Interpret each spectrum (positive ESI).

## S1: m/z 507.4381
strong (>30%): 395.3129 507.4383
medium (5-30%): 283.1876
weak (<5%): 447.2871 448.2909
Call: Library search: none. Candidate ion formulas, none certain: C30H60NaO4+ 0.11. RT = 24.5 min

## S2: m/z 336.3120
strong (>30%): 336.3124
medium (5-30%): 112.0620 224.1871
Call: [M+H]+ of C19H37N5; best candidate, uncertain: CC(C)(C)CC(C)(C)Nc1ncnc(NC(C)(C)CC(C)(C)C)n1. RT = 24.0 min.
Assigned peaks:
  224.1871 C11H22N5+ (loss of C8H16)
  336.3124 C19H38N5+ (precursor)
Possible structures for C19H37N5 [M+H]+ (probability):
  CC(C)(C)CC(C)(C)Nc1ncnc(NC(C)(C)CC(C)(C)C)n1, p=51%
  2-N,4-N-bis(2-ethylhexyl)-1,3,5-triazine-2,4-diamine, CCCCC(CC)CNc1ncnc(NCC(CC)CCCC)n1, p=6%
  CCC(C)(C)C(C)(C)Nc1ncnc(NC(C)(C)C(C)(C)CC)n1, p=3%
  other, p=40%

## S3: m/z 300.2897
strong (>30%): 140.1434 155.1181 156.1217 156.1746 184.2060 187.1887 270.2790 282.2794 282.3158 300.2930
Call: Likely formula C18H37NO2 ([M+H]+, ion C18H38NO2+). RT = 24.3 min.
Assigned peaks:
  140.1434 C9H18N+ (loss of C9H20O2)
  156.1746 C10H22N+ (loss of C8H16O2)
  184.2060 C12H26N+ (loss of C6H12O2)
  270.2790 C17H36NO+ (loss of CH2O)
  282.2794 C18H36NO+ (loss of H2O)
  300.2930 C18H38NO2+ (precursor)

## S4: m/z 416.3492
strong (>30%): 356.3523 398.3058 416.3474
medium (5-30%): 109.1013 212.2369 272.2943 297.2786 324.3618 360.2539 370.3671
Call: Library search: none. Formula: undetermined. Fragments with one fitting formula: 109.1013 C8H13+. RT = 24.5 min

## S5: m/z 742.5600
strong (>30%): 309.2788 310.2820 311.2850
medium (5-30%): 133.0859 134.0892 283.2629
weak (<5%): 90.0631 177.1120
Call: Best ion formula, uncertain: C38H78NO12+. What was isolated is the M+2 isotope of that ion. RT = 25.1 min

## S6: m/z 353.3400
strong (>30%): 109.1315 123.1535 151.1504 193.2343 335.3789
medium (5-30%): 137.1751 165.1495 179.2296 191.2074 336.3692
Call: Ion formula C23H45O2+; adduct and structure open. A better scan would help confirm this. Some main peaks are unassigned, so the spectrum may be mixed. RT = 24.5 min

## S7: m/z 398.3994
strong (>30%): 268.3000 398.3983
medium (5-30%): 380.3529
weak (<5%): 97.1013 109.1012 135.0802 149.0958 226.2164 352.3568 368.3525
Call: Best ion formula, uncertain: C25H52NO2+. A better scan would help confirm this. RT = 24.7 min.
Assigned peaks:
  226.2164 C14H28NO+ (loss of C11H24O)
  268.3000 C18H38N+ (loss of C7H14O2)
  368.3525 C23H46NO2+ (loss of C2H6)
  398.3983 C25H52NO2+ (precursor)

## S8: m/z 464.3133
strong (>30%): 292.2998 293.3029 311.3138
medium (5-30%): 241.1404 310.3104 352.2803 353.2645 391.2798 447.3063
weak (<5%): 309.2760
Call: Ion formula C23H47NO6P+; adduct and structure open. RT = 23.2 min

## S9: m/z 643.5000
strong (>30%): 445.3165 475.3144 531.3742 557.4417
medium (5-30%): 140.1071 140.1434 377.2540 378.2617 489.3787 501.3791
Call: Reads as inorganic or metal-containing ion. A better scan would help confirm this. RT = 23.4 min

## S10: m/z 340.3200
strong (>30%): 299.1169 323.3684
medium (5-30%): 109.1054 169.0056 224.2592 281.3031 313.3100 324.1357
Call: Best ion formula, uncertain: C21H42NO2+. Some main peaks are unassigned, so the spectrum may be mixed. RT = 23.3 min

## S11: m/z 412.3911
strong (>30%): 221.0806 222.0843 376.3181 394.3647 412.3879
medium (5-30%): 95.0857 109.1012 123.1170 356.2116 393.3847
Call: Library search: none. Formula: undetermined. Fragments with one fitting formula: 123.1170 C9H15+, 109.1012 C8H13+, 95.0857 C7H11+. RT = 24.5 min

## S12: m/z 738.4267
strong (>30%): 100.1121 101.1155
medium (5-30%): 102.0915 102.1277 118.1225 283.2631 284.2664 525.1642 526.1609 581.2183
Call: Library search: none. Formula: undetermined. Fragments with one fitting formula: 118.1225 C6H16NO+, 102.1277 C6H16N+, 100.1121 C6H14N+. RT = 24.1 min

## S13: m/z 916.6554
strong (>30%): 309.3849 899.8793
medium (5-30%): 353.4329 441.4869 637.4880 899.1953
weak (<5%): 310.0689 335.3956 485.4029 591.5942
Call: Best ion formula, uncertain: C46H94NO16+. A better scan would help confirm this. Some main peaks are unassigned, so the spectrum may be mixed. RT = 23.9 min

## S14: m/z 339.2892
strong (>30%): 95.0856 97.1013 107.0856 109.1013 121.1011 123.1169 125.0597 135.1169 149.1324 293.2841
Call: Likely formula C21H38O3 ([M+H]+, ion C21H39O3+). RT = 24.3 min.
Assigned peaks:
  95.0856 C7H11+
  97.1013 C7H13+
  107.0856 C8H11+
  109.1013 C8H13+
  121.1011 C9H13+
  123.1169 C9H15+
  125.0597 C7H9O2+
  135.1169 C10H15+
  149.1324 C11H17+ (loss of C10H22O3)
  293.2841 C20H37O+ (loss of CH2O2)

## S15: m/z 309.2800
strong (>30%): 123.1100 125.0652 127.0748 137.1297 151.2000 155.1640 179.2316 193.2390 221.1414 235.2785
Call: Ion formula C20H37O2+; adduct and structure open. A better scan would help confirm this. Some main peaks are unassigned, so the spectrum may be mixed. RT = 25.1 min

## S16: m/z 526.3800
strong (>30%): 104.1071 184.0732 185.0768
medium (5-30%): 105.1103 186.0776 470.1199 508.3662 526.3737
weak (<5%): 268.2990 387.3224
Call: Best ion formula, uncertain: C26H55NO7P+. What was isolated is the M+2 isotope of that ion. RT = 24.7 min

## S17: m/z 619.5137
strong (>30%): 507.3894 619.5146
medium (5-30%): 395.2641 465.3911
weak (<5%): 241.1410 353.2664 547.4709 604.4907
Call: Reads as inorganic or metal-containing ion. A better scan would help confirm this. RT = 23.4 min

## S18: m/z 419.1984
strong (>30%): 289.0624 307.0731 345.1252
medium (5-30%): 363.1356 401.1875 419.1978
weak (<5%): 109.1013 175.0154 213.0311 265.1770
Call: Best ion formula, uncertain: C23H32O5P+. RT = 24.3 min.
Assigned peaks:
  289.0624 C15H14O4P+ (loss of C8H18O)
  307.0731 C15H16O5P+ (loss of C8H16)
  345.1252 C19H22O4P+ (loss of C4H10O)
  363.1356 C19H24O5P+ (loss of C4H8)
  401.1875 C23H30O4P+ (loss of H2O)
  419.1978 C23H32O5P+ (precursor)

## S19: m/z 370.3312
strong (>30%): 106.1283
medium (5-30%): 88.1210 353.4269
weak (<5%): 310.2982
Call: Best ion formula, uncertain: C22H44NO3+. Some main peaks are unassigned, so the spectrum may be mixed. RT = 24.0 min

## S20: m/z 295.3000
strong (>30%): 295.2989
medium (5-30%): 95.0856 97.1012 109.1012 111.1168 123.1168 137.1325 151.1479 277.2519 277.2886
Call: Best ion formula, uncertain: C20H39O+. RT = 25.2 min.
Assigned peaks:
  95.0856 C7H11+
  97.1012 C7H13+ (loss of C13H26O)
  109.1012 C8H13+ (loss of C12H26O)
  111.1168 C8H15+ (loss of C12H24O)
  123.1168 C9H15+ (loss of C11H24O)
  137.1325 C10H17+ (loss of C10H22O)
  151.1479 C11H19+ (loss of C9H20O)
  277.2886 C20H37+ (loss of H2O)
  295.2989 C20H39O+ (precursor)

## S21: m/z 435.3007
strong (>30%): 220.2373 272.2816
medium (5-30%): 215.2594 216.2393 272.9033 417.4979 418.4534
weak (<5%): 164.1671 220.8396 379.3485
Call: Ion formula C28H39N2O2+; adduct and structure open. A better scan would help confirm this. RT = 24.1 min

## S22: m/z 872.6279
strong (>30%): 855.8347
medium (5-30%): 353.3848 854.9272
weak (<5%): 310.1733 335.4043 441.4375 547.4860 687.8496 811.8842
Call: Ion formula C44H90NO15+; adduct and structure open. A better scan would help confirm this. Some main peaks are unassigned, so the spectrum may be mixed. RT = 24.1 min

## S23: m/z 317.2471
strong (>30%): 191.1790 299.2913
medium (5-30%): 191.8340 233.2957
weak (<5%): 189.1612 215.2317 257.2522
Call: Best ion formula, uncertain: C21H33O2+. RT = 23.7 min.
Assigned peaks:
  191.1790 C14H23+ (loss of C7H10O2)

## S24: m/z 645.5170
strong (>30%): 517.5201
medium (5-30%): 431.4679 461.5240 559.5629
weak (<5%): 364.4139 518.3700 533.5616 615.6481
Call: Reads as inorganic or metal-containing ion. RT = 24.9 min

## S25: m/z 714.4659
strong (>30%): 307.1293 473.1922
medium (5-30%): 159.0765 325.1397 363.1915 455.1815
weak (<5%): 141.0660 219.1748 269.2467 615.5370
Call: Likely Antioxidant 697, CC(C)(C)c1cc(CCC(=O)OCCNC(=O)C(=O)NCCOC(=O)CCc2cc(C(C)(C)C)c(O)c(C(C)(C)C)c2)cc(C(C)(C)C)c1O (C40H60N2O8, [M+NH4]+). Class: Carboxylic acids and derivatives. RT = 23.6 min.
Assigned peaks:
  159.0765 C6H11N2O3+
  307.1293 C15H19N2O5+
  325.1397 C15H21N2O6+
  363.1915 C19H27N2O5+
  473.1922 C24H29N2O8+
Possible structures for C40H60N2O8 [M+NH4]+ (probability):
  Antioxidant 697, CC(C)(C)c1cc(CCC(=O)OCCNC(=O)C(=O)NCCOC(=O)CCc2cc(C(C)(C)C)c(O)c(C(C)(C)C)c2)cc(C(C)(C)C)c1O, p=83%
  other, p=17%

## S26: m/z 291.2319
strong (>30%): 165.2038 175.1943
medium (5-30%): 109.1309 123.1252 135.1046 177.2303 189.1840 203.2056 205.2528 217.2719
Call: Ion formula C19H31O2+; adduct and structure open. A better scan would help confirm this. Some main peaks are unassigned, so the spectrum may be mixed. RT = 25.2 min

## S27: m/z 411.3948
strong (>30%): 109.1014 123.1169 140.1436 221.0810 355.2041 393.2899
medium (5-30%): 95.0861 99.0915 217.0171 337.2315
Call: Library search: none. Formula: undetermined. Fragments with one fitting formula: 140.1436 C9H18N+, 123.1169 C9H15+, 109.1014 C8H13+, 99.0915 C5H11N2+, 95.0861 C7H11+. RT = 24.7 min

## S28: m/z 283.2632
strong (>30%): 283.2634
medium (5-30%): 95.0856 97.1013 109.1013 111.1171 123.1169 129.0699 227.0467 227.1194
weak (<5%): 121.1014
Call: Likely formula C18H34O2 ([M+H]+, ion C18H35O2+). RT = 24.2 min.
Assigned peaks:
  95.0856 C7H11+ (loss of C11H24O2)
  97.1013 C7H13+ (loss of C11H22O2)
  109.1013 C8H13+ (loss of C10H22O2)
  111.1171 C8H15+ (loss of C10H20O2)
  121.1014 C9H13+ (loss of C9H22O2)
  123.1169 C9H15+ (loss of C9H20O2)
  283.2634 C18H35O2+ (precursor)

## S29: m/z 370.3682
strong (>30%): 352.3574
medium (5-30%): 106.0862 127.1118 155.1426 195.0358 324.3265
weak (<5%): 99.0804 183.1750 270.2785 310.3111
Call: [M+H]+ of C23H47NO2; a weak lead is 3-hydroxyoctadecanoyl amylamine, CCCCCCCCCCCCCCCC(O)CC(=O)NCCCCC or something close to it. RT = 25.0 min.
Assigned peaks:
  99.0804 C6H11O+
  106.0862 C4H12NO2+
  127.1118 C8H15O+
  155.1426 C10H19O+
  310.3111 C20H40NO+ (loss of C3H8O)
  324.3265 C21H42NO+ (loss of C2H6O)
  352.3574 C23H46NO+ (loss of H2O)

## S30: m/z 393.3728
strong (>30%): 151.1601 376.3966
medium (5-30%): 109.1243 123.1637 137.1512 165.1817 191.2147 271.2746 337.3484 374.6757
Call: Best ion formula, uncertain: C26H49O2+. A better scan would help confirm this. Some main peaks are unassigned, so the spectrum may be mixed. RT = 23.3 min

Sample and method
Sample origin: Homo sapiens
Acquired on: LTQ Orbitrap Velos
Time: 12 h
Treatment: icMERS-CoV infection
Method: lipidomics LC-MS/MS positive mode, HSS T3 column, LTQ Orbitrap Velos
Material: primary human airway epithelial cells
Dataset: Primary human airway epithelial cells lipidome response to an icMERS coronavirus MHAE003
